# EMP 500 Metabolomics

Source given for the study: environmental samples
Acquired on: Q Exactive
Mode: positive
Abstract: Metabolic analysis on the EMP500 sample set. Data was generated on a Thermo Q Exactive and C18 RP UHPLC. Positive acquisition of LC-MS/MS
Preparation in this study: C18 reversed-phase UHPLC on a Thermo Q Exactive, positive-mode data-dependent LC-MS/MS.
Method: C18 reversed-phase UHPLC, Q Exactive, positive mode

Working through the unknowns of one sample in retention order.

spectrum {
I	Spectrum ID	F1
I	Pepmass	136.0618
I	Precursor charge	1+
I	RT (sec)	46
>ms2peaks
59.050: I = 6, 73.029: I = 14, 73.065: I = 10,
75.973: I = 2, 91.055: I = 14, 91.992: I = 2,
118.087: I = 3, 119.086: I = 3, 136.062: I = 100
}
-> Ion formula probably C5H6N5+. A better scan would help confirm this.

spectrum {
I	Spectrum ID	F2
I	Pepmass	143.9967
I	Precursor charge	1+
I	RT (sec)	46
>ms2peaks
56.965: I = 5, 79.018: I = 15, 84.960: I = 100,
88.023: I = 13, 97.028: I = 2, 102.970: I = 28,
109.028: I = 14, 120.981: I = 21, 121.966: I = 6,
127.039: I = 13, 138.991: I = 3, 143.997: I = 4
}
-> Likely inorganic or metal-containing ion. (p = 0.80)

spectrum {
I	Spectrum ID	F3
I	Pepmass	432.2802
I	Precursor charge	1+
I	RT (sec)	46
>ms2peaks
87.044: I = 9 C4H7O2+, 89.060: I = 100 C4H9O2+, 133.086: I = 59 C6H13O3+,
147.818: I = 2, 177.113: I = 23 C8H17O4+, 221.139: I = 4,
414.425: I = 2, 415.254: I = 28 C18H39O10+ (loss of NH3), 416.893: I = 2
}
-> [M+NH4]+ of C18H38O10, probably Nonaethylene glycol, OCCOCCOCCOCCOCCOCCOCCOCCOCCO. (p = 0.88).
Chance of each structure for C18H38O10 [M+NH4]+: Nonaethylene glycol, OCCOCCOCCOCCOCCOCCOCCOCCOCCO 0.88; none of these 0.12

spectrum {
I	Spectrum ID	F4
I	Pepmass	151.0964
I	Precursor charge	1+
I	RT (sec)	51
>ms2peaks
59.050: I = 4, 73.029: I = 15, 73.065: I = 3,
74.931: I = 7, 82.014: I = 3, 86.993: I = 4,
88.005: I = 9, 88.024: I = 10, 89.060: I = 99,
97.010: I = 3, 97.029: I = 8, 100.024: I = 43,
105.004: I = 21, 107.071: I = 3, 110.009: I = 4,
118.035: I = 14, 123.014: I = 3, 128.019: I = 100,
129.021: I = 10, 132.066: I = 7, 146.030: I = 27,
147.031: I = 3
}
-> Likely formula C6H14O4 ([M+H]+, ion C6H15O4+). Some main peaks are unassigned, so the spectrum may be mixed.

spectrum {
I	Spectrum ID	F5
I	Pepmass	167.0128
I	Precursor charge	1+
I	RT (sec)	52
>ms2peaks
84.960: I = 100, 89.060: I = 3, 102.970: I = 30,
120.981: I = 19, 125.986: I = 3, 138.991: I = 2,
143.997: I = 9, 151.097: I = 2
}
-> Likely inorganic or metal-containing ion. (p = 0.80)

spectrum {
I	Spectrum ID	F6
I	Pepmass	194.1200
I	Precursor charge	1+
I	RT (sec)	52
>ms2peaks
58.066: I = 13 C3H8N+, 73.029: I = 1, 87.044: I = 2 C4H7O2+,
89.060: I = 15, 107.049: I = 2 C7H7O+ (loss of C4H9NO), 107.070: I = 2,
133.086: I = 4, 135.044: I = 40 C8H7O2+ (loss of C3H9N), 149.060: I = 3 C9H9O2+ (loss of C2H7N),
194.118: I = 100 precursor
}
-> Likely formula C11H15NO2 ([M+H]+, ion C11H16NO2+). (p = 0.82).
Chance of each structure for C11H15NO2 [M+H]+: Butyl 4-aminobenzoate, CCCCOC(=O)c1ccc(N)cc1 0.20; pentyl pyridine-4-carboxylate, CCCCCOC(=O)c1ccncc1 0.04; none of these 0.76

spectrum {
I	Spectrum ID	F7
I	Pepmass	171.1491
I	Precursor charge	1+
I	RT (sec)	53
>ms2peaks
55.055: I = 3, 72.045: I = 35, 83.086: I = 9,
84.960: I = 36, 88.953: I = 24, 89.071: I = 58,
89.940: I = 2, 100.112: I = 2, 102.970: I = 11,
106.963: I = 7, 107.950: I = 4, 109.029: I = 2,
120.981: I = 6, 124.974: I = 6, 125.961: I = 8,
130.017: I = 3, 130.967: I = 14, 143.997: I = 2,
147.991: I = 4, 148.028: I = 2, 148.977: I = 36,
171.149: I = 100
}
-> Likely formula C9H18N2O ([M+H]+, ion C9H19N2O+).

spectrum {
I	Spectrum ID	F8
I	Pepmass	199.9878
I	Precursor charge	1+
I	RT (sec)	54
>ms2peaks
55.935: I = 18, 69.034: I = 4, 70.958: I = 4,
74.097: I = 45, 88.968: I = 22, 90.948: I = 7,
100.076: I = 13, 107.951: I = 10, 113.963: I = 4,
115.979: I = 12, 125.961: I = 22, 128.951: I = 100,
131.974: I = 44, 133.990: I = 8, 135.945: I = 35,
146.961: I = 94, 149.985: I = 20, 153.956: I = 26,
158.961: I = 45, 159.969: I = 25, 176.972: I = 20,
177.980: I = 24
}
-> Likely inorganic or metal-containing ion. (p = 0.80)

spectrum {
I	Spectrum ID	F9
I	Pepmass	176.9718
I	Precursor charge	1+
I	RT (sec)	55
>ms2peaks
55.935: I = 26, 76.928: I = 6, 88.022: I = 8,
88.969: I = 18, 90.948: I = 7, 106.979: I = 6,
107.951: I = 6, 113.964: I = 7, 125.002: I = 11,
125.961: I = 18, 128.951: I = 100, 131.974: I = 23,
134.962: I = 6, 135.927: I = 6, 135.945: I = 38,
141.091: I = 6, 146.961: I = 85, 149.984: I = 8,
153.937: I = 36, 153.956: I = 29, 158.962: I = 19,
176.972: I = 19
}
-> Likely inorganic or metal-containing ion. (p = 0.80)

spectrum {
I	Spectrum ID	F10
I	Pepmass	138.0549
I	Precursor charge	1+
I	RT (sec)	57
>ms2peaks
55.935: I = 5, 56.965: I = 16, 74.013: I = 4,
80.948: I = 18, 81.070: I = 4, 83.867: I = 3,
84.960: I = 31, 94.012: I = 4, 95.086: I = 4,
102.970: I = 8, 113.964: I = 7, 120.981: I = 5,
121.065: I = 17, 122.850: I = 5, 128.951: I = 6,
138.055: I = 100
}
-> Ion formula probably C7H8NO2+.

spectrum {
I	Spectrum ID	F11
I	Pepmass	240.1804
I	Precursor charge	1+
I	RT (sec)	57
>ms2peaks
64.016: I = 2, 73.029: I = 67 C3H5O2+, 87.045: I = 2,
89.060: I = 100 C4H9O2+, 90.063: I = 2, 107.070: I = 9 C4H11O3+,
133.086: I = 51, 134.089: I = 2, 151.097: I = 7 C6H15O4+ (loss of C4H11NO),
177.113: I = 7 C8H17O4+ (loss of C2H9NO), 195.123: I = 88 C8H19O5+ (loss of C2H7N), 196.128: I = 4,
223.118: I = 15, 223.153: I = 3
}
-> [M+NH4]+ of C10H22O5; best candidate, uncertain: 3,6,9,12-Tetraoxatetradecan-1-ol, CCOCCOCCOCCOCCO. (p = 0.54).
Chance of each structure for C10H22O5 [M+NH4]+: 3,6,9,12-Tetraoxatetradecan-1-ol, CCOCCOCCOCCOCCO 0.54; none of these 0.46

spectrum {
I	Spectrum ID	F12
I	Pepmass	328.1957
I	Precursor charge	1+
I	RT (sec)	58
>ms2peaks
73.029: I = 44 C3H5O2+, 87.044: I = 4 C4H7O2+, 89.060: I = 100 C4H9O2+,
90.063: I = 3, 109.881: I = 2, 117.055: I = 3,
133.086: I = 64 C6H13O3+, 177.112: I = 18 C8H17O4+, 195.122: I = 4 C8H19O5+,
239.149: I = 4 C10H23O6+ (loss of C3H7NO2), 264.871: I = 8, 282.884: I = 3,
283.175: I = 61 C12H27O7+ (loss of CH3NO), 284.175: I = 3, 311.171: I = 10 C13H27O8+ (loss of NH3)
}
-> [M+NH4]+ of C13H26O8, probably O=COCCOCCOCCOCCOCCOCCO. Class: Carboxylic acids and derivatives. (p = 0.75).
Chance of each structure for C13H26O8 [M+NH4]+: O=COCCOCCOCCOCCOCCOCCO 0.75; none of these 0.25

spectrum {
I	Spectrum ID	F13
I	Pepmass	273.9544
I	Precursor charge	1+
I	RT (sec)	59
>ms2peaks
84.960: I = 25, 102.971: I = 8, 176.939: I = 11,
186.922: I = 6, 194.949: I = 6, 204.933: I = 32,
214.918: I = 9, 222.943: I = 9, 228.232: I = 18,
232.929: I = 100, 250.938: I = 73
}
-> Likely inorganic or metal-containing ion. (p = 0.80)

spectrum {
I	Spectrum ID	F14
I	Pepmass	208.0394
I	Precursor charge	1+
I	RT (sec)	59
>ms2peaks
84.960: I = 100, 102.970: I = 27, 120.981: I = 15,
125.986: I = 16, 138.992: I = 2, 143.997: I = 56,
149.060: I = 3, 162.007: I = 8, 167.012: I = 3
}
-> Probably not a sample metabolite as such: calcium adduct ion, CaC7H10N3O2+. (p = 0.80)

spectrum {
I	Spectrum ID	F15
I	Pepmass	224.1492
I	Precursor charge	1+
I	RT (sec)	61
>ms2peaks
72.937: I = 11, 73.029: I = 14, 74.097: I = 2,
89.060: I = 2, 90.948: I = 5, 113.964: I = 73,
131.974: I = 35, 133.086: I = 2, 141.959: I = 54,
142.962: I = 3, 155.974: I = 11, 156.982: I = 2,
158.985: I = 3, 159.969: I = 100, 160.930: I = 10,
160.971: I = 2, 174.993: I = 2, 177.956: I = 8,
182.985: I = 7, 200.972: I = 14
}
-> Likely inorganic or metal-containing ion. A better scan would help confirm this. (p = 0.78)

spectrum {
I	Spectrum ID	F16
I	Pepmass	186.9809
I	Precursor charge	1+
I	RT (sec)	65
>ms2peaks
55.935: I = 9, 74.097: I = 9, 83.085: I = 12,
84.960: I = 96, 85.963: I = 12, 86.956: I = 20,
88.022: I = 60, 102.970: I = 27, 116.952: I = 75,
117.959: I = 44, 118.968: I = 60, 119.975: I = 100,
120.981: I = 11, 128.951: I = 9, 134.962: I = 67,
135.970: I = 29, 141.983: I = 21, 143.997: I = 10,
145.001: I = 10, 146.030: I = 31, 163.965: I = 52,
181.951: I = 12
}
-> Likely inorganic or metal-containing ion. (p = 0.80)

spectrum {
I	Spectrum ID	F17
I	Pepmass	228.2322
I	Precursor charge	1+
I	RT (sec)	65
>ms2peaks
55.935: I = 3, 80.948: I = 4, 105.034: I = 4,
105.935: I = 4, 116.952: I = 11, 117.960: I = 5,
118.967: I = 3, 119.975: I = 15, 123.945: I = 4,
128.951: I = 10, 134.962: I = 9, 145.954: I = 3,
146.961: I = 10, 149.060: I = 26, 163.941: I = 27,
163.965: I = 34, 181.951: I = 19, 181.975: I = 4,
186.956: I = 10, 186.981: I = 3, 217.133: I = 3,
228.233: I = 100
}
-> Likely inorganic or metal-containing ion. (p = 0.80)

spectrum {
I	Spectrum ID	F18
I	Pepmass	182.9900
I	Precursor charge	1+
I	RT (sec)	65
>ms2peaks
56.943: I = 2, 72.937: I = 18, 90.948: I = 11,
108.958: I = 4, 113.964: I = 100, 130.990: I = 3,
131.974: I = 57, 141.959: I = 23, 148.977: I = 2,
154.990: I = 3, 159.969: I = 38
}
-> Likely inorganic or metal-containing ion. (p = 0.80)

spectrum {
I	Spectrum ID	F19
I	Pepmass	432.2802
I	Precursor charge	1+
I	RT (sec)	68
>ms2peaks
56.919: I = 2, 58.049: I = 2, 87.044: I = 3,
89.060: I = 100 C4H9O2+, 125.150: I = 2, 127.013: I = 2,
127.152: I = 2, 133.086: I = 61 C6H13O3+, 152.862: I = 2,
177.112: I = 21 C8H17O4+, 221.138: I = 3, 233.171: I = 3,
244.039: I = 3, 349.420: I = 3, 376.959: I = 3,
399.995: I = 3, 415.256: I = 23
}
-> [M+NH4]+ of C18H38O10, probably Nonaethylene glycol, OCCOCCOCCOCCOCCOCCOCCOCCOCCO. Class: Organooxygen compounds. (p = 0.87).
Chance of each structure for C18H38O10 [M+NH4]+: Nonaethylene glycol, OCCOCCOCCOCCOCCOCCOCCOCCOCCO 0.87; none of these 0.13

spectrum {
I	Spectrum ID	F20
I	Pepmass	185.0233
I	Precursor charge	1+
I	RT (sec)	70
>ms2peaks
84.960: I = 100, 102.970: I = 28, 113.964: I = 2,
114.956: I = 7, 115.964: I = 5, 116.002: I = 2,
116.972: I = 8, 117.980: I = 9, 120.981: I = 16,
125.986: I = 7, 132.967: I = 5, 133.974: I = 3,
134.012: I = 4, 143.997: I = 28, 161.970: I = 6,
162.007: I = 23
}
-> Probably not a sample metabolite as such: calcium adduct ion, CaC5H9N2O3+. (p = 0.93)

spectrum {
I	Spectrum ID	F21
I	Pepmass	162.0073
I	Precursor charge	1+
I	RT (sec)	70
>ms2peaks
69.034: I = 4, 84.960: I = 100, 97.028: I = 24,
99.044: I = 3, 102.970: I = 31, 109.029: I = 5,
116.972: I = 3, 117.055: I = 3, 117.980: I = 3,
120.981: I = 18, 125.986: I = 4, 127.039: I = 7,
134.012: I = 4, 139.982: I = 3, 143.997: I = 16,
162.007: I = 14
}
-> Probably not a sample metabolite as such: calcium adduct ion, CaC3H8NO4+. (p = 0.75)

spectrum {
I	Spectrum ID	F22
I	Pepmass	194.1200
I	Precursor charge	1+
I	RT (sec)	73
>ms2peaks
58.066: I = 13 C3H8N+, 73.029: I = 1, 87.044: I = 3 C4H7O2+,
89.060: I = 13, 107.049: I = 2 C7H7O+ (loss of C4H9NO), 133.086: I = 4,
135.044: I = 39 C8H7O2+ (loss of C3H9N), 136.048: I = 1, 149.060: I = 3 C9H9O2+ (loss of C2H7N),
170.958: I = 1, 194.118: I = 100 precursor
}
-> Likely formula C11H15NO2 ([M+H]+, ion C11H16NO2+). (p = 0.82).
Chance of each structure for C11H15NO2 [M+H]+: Butyl 4-aminobenzoate, CCCCOC(=O)c1ccc(N)cc1 0.20; pentyl pyridine-4-carboxylate, CCCCCOC(=O)c1ccncc1 0.04; none of these 0.76
